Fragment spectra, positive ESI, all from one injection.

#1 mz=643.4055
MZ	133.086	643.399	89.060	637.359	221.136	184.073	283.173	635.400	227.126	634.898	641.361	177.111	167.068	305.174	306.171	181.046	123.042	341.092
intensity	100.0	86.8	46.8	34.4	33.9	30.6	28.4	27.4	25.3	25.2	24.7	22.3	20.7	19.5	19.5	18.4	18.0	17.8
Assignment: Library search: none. No formula scored well. Low-mass fragments fit 89.060 C4H9O2+. Commonly read as 89.060 (polyethylene glycol unit), though other structures fit. tR 230 s.

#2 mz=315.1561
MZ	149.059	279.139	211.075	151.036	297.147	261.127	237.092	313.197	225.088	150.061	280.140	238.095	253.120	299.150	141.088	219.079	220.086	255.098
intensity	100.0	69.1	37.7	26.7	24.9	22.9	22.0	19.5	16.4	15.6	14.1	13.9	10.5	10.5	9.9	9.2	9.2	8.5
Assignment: Ion formula C19H23O4+; adduct and structure open. This scan alone may not settle the call. (p = 0.91). tR 178 s.
Peak assignments: 297.147 C19H21O3+ (loss of H2O) | 261.127 C19H17O+ (loss of 3 H2O) | 253.120 C17H17O2+ (loss of C2H6O2) | 225.088 C15H13O2+ (loss of C4H10O2) | 219.079 C16H11O+ (loss of C3H12O3) | 211.075 C14H11O2+ (loss of C5H12O2) | 149.059 C9H9O2+ (loss of C10H14O2)

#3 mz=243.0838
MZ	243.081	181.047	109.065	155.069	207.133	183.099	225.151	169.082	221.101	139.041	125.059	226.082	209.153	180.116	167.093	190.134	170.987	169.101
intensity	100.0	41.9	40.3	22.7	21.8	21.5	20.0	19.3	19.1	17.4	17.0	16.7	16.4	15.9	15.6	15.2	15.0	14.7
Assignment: Best ion formula, uncertain: C9H16NaO6+. Another ion of the same compound would help confirm this. tR 100 s.

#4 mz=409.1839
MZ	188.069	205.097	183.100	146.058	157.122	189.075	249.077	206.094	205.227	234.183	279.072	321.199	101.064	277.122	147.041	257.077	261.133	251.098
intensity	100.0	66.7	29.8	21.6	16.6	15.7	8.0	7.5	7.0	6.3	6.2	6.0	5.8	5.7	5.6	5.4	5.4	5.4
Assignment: Best ion formula, uncertain: C19H30NaO8+. The call may need more than this one scan. (p = 0.59). tR 83 s.
Peak assignments: 261.133 C12H21O6+ (loss of C7H9NaO2) | 157.122 C9H17O2+ | 147.041 C7H8NaO2+

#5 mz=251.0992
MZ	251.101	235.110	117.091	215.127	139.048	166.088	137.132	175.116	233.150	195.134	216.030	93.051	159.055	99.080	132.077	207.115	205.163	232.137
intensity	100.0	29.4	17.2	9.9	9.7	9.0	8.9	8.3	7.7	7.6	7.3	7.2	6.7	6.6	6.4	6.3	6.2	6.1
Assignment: Ion formula C10H16N2NaO4+; adduct and structure open. Another ion of the same compound would help confirm this. tR 85 s.

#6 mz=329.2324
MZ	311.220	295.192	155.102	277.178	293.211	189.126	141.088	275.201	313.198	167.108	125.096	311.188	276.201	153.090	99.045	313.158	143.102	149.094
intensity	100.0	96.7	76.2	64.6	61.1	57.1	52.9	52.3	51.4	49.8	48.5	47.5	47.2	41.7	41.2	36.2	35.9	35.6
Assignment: Best ion formula, uncertain: C18H33O5+. Some main peaks are unassigned, so the spectrum may be mixed. tR 218 s.

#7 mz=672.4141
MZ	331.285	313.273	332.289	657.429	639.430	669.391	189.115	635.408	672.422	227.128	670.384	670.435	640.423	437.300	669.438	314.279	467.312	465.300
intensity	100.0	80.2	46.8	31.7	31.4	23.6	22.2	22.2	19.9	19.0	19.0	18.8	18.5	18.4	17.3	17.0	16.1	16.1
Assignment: Best ion formula, uncertain: C31H62NO14+. tR 361 s.

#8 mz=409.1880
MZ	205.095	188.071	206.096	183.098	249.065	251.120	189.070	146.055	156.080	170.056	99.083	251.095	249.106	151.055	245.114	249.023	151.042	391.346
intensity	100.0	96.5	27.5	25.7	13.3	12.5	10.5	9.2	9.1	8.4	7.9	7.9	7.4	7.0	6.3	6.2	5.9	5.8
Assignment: Best ion formula, uncertain: C22H25N4O4+. (p = 0.81). tR 85 s.
Peak assignments: 249.065 C15H9N2O2+ (loss of C7H16N2O2) | 205.095 C11H13N2O2+ | 189.070 C15H9+ | 188.071 C11H10NO2+ | 156.080 C11H10N+ | 146.055 C4H8N3O3+

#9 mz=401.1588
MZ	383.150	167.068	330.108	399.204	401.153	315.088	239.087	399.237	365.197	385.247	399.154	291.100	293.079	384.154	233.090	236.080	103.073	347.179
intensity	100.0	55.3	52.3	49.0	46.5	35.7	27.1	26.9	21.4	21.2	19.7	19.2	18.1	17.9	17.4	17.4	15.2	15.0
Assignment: Ion formula C22H25O7+; adduct and structure open. This scan alone may not settle the call. tR 170 s.

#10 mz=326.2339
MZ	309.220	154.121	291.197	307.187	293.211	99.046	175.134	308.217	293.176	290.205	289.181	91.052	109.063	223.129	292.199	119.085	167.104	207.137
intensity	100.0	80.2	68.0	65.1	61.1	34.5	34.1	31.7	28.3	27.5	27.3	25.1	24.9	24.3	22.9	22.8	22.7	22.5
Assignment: Best ion formula, uncertain: C18H32NO4+. Some main peaks are unassigned, so the spectrum may be mixed. tR 275 s.

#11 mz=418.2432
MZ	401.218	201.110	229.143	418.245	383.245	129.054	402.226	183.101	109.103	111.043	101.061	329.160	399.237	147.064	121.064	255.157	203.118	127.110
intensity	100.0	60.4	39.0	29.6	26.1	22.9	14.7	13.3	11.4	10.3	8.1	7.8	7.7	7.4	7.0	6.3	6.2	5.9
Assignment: Best ion formula, uncertain: C20H36NO8+. (p = 0.81). tR 314 s.
Peak assignments: 418.245 C20H36NO8+ (precursor) | 402.226 C20H34O8+• | 401.218 C20H33O8+ (loss of NH3) | 255.157 C14H23O4+ (loss of C6H13NO4) | 229.143 C12H21O4+ (loss of C8H15NO4) | 183.101 C10H15O3+ | 147.064 C6H11O4+ | 129.054 C6H9O3+ | 121.064 C8H9O+ | 111.043 C6H7O2+

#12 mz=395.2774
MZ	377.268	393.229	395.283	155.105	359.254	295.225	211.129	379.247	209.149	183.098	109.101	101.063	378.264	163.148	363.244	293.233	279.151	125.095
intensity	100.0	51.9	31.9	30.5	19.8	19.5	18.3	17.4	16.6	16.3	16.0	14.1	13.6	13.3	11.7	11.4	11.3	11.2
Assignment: Best ion formula, uncertain: C23H39O5+. (p = 0.57). tR 286 s.
Peak assignments: 379.247 C22H35O5+ (loss of CH4) | 377.268 C23H37O4+ (loss of H2O) | 359.254 C23H35O3+ (loss of 2 H2O) | 295.225 C18H31O3+ (loss of C5H8O2) | 293.233 C15H33O5+ (loss of C8H6) | 163.148 C12H19+ | 155.105 C9H15O2+ | 125.095 C8H13O+ | 109.101 C8H13+

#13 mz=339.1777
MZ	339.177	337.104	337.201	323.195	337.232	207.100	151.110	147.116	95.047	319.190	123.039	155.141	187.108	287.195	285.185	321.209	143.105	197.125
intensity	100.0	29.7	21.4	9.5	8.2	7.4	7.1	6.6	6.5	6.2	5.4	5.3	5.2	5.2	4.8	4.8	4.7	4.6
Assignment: Ion formula C16H28NaO6+; adduct and structure open. Another ion of the same compound would help confirm this. tR 286 s.

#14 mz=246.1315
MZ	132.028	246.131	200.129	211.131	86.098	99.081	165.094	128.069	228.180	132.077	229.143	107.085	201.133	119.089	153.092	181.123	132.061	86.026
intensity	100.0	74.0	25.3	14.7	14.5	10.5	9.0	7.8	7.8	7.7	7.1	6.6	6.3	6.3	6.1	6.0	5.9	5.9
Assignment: Best ion formula, uncertain: C11H20NO5+. This scan alone may not settle the call. (p = 0.81). tR 114 s.
Peak assignments: 246.131 C11H20NO5+ (precursor) | 132.028 C4H6NO4+ (loss of C7H14O) | 128.069 C6H10NO2+ (loss of C5H10O3) | 107.085 C8H11+ (loss of C3H9NO5) | 99.081 C6H11O+ (loss of C5H9NO4)

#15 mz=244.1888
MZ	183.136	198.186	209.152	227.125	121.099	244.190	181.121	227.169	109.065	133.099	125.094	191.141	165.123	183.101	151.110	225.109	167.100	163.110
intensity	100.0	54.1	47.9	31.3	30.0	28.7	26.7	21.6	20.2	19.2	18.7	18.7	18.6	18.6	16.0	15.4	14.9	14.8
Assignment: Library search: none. Tentative formulas, best first: C13H26NO3+ (score 0.44, explains 43%). Neutral losses: H2O + NH3 to 209.152. tR 196 s.

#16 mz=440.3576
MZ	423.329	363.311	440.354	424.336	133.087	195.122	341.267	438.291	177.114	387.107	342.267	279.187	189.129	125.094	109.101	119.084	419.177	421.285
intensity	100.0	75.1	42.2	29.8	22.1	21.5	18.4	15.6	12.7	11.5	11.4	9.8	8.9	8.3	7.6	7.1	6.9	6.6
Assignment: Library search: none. No formula scored well. Neutral losses: NH3 to 423.329. Low-mass fragments fit 109.101 C8H13+. tR 371 s.

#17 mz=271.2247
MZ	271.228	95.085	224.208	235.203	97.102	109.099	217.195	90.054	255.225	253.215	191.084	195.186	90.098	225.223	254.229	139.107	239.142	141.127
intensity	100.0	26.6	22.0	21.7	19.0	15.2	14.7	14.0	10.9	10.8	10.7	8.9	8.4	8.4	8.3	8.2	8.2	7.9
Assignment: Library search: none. No formula scored well. Neutral losses: 2 H2O to 235.203. Low-mass fragments fit 95.085 C7H11+. tR 364 s.

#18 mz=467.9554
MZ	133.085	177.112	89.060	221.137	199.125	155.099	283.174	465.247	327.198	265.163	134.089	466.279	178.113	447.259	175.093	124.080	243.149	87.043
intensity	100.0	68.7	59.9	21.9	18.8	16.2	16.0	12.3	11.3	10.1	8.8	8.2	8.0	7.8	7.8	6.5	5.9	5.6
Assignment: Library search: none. No formula scored well. Low-mass fragments fit 89.060 C4H9O2+, 87.043 C4H7O2+. Commonly read as 89.060 (polyethylene glycol unit), though other structures fit. tR 235 s.

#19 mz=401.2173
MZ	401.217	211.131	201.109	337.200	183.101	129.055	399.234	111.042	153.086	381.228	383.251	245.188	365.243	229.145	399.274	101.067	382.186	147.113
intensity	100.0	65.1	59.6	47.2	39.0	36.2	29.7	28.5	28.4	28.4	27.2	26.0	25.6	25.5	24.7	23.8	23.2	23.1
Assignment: Best ion formula, uncertain: C20H33O8+. tR 314 s.

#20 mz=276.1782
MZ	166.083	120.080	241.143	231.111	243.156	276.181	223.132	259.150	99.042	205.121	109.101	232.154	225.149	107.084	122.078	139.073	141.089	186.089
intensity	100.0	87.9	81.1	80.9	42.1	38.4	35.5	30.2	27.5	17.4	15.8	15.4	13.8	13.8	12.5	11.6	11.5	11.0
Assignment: Best ion formula, uncertain: C13H26NO5+. This scan alone may not settle the call. (p = 0.82). tR 154 s.
Peak assignments: 276.181 C13H26NO5+ (precursor) | 241.143 C13H21O4+ (loss of H2O + NH3) | 232.154 C11H22NO4+ (loss of C2H4O) | 223.132 C13H19O3+ (loss of 2 H2O + NH3) | 205.121 C13H17O2+ (loss of H9NO3) | 120.080 C8H10N+ (loss of C5H16O5) | 109.101 C8H13+ (loss of C5H13NO5) | 107.084 C8H11+ (loss of C5H15NO5)

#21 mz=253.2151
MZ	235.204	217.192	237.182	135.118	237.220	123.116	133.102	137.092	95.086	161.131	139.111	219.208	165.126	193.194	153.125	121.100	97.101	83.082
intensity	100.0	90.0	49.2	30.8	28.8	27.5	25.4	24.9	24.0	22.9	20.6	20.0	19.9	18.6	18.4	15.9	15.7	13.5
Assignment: Ion formula C16H29O2+; adduct and structure open. tR 363 s.

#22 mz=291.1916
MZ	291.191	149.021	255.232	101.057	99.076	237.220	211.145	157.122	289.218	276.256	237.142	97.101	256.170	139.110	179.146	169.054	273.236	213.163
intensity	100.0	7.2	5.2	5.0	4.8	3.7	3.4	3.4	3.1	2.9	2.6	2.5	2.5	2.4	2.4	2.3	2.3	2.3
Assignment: Best ion formula, uncertain: C16H28NaO3+. Another ion of the same compound would help confirm this. tR 374 s.

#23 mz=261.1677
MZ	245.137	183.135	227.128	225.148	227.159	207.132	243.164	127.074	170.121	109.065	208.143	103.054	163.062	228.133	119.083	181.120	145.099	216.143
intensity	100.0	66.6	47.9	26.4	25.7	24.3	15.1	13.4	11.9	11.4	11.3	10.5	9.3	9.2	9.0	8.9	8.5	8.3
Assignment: Best ion formula, uncertain: C13H25O5+. This scan alone may not settle the call. (p = 0.76). tR 198 s.
Peak assignments: 245.137 C12H21O5+ (loss of CH4) | 227.128 C12H19O4+ (loss of CH6O) | 225.148 C13H21O3+ (loss of 2 H2O) | 145.099 C11H13+ (loss of C2H12O5) | 127.074 C7H11O2+ (loss of C6H14O3) | 109.065 C7H9O+ (loss of C6H16O4) | 103.054 C8H7+ (loss of C5H18O5)

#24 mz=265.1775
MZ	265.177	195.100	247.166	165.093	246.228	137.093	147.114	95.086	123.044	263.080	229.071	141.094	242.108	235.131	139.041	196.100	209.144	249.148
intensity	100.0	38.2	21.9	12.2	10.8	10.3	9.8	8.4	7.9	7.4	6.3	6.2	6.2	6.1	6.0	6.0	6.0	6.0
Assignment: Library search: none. No formula scored well. Neutral losses: H2O to 247.166. Low-mass fragments fit 95.086 C7H11+. tR 349 s.

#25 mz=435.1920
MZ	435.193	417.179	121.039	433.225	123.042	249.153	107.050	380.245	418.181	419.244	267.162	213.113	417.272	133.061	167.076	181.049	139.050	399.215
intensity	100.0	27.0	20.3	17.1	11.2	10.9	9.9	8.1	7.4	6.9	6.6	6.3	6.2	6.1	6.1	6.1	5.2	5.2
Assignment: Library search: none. No formula scored well. Neutral losses: H2O to 417.179, HCl to 399.215. Low-mass fragments fit 107.050 C7H7O+. tR 221 s.

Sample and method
Study organism: Homo sapiens
Mass spectrometer: maXis
Preparation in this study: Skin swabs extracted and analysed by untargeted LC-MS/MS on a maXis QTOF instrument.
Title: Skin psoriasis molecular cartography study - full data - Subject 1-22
